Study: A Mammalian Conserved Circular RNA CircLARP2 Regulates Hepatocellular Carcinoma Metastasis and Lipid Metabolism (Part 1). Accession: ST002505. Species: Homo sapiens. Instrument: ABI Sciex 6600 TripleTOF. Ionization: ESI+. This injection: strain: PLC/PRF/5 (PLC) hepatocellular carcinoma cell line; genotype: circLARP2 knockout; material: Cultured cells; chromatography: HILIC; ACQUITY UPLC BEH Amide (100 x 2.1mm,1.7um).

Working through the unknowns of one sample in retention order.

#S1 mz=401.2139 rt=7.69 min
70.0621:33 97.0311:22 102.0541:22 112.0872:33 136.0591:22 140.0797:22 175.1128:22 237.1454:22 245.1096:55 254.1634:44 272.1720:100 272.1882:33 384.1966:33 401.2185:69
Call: Precursor loses C5H7NO3 to 272.1720. Low-mass fragments fit 102.0541 C4H8NO2+.

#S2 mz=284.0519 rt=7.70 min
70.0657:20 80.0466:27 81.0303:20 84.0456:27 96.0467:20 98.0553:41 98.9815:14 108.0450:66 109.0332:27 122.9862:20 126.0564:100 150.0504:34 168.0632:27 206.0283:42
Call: Assigned ions: 108.0450 C6H6NO+, 84.0456 C4H6NO+, 70.0657 C4H8N+. Best ion formula, uncertain: C8H15NO8P+.

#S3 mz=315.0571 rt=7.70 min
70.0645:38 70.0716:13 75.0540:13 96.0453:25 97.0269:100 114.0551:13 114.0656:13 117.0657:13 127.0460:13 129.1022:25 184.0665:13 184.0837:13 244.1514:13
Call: Likely formula C8H15N2O9P ([M+H]+, ion C8H16N2O9P+). A better scan would help confirm this.
Possible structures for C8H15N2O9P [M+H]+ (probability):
  Phosphoribosyl-N-formylglycineamide, O=CNCC(=O)NC1OC(COP(=O)(O)O)C(O)C1O: 0.45
  O=CNCC(=O)NC1OCC(O)C(O)C1OP(=O)(O)O: 0.04
  NC(=O)CN(C=O)C1OC(CO)C(O)C1OP(=O)(O)O: 0.03
  something else: 0.48

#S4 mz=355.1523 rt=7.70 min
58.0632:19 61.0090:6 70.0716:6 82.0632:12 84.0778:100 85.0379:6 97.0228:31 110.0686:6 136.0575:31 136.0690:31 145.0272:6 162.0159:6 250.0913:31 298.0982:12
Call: Fragment formulas: 298.0982 C11H16N5O3S+, 145.0272 C9H5O2+. Best ion formula, uncertain: C14H23N6O3S+. The spectrum may be mixed.

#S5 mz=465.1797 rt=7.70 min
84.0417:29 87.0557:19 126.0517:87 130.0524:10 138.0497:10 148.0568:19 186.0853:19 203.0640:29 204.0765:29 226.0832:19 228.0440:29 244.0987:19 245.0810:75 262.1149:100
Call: Likely formula C17H28N4O11 ([M+H]+, ion C17H29N4O11+). A better scan would help confirm this.

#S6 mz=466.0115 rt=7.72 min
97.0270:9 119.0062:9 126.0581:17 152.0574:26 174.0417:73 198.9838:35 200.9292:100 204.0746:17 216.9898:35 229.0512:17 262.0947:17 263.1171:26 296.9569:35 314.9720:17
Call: The ion is C10H15N5NaO11P2+.

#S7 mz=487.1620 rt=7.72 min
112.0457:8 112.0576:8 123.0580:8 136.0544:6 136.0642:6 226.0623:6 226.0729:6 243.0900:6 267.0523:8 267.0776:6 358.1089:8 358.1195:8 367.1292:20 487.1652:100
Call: Best ion formula, uncertain: C17H28N4NaO11+. Another ion of the same compound would help confirm this.

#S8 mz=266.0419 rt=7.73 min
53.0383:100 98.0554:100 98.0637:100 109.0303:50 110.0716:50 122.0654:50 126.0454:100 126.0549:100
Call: Best ion formula, uncertain: C8H13NO7P+. A better scan would help confirm this.

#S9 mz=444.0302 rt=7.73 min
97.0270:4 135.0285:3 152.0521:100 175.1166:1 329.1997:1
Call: [M+H]+ of C10H15N5O11P2, probably Guanosine diphosphate, Nc1nc(=O)c2ncn(C3OC(COP(=O)(O)OP(=O)(O)O)C(O)C3O)c2[nH]1.

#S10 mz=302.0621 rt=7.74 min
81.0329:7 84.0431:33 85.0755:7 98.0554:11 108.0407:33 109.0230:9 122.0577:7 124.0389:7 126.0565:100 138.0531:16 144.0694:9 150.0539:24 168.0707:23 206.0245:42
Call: Peaks explained: 150.0539 C8H8NO2+, 84.0431 C4H6NO+. The ion is C8H17NO9P+. Much of the strong signal is not assigned to this ion.

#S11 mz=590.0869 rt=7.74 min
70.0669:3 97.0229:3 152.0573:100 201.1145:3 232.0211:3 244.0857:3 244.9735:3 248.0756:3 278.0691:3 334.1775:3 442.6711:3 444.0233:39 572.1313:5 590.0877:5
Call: Tentatively GDP-L-fucose, CC1OC(OP(=O)(O)OP(=O)(O)OCC2OC(n3cnc4c(=O)[nH]c(N)nc43)C(O)C2O)C(O)C(O)C1O or a related isomer (C16H25N5O15P2, [M+H]+).
Possible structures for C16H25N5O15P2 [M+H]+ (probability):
  GDP-L-fucose, CC1OC(OP(=O)(O)OP(=O)(O)OCC2OC(n3cnc4c(=O)[nH]c(N)nc43)C(O)C2O)C(O)C(O)C1O: 0.58
  CC(OP(=O)(OCC1OC(n2cnc3c(=O)[nH]c(N)nc32)C(O)C1O)OP(=O)(O)O)C(O)C(O)C(O)C=O: 0.08
  something else: 0.34

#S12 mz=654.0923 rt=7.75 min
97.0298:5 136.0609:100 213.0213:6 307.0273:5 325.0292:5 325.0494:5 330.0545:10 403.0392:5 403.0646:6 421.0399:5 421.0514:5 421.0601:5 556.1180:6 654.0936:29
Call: Likely formula C19H25N7O15P2 ([M+H]+, ion C19H26N7O15P2+).
Possible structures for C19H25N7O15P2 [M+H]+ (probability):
  Nc1ncnc2c1ncn2C1OC(COP(=O)(O)O)C(OP(=O)(O)OCC2OC(n3ccc(=O)[nH]c3=O)C(O)C2O)C1O: 0.08
  Nc1ncnc2c1ncn2C1OC(CO)C(OP(=O)(O)OCC2OC(n3ccc(=O)[nH]c3=O)C(O)C2OP(=O)(O)O)C1O: 0.08
  something else: 0.84

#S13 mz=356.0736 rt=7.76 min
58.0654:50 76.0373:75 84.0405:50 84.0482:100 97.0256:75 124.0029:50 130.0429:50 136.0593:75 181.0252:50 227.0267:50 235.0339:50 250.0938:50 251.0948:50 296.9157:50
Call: Assigned ions: 181.0252 C7H5N2O4+, 136.0593 C4H10NO4+, 130.0429 C4H8N3S+, 58.0654 C3H8N+. Best ion formula, uncertain: C10H18N3O9S+.

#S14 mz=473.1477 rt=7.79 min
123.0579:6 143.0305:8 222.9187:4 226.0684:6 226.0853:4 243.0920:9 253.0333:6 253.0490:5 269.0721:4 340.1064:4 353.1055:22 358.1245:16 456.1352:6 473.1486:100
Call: Unassigned.

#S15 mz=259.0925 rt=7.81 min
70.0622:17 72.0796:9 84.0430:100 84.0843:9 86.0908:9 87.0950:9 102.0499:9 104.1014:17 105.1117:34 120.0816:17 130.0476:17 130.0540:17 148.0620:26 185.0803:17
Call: [M+H-H2O]+ of C10H16N2O7, probably .gamma.-Glutamyl-L-glutamic Acid, NC(CCC(=O)NC(CCC(=O)O)C(=O)O)C(=O)O. Another ion of the same compound would help confirm this.
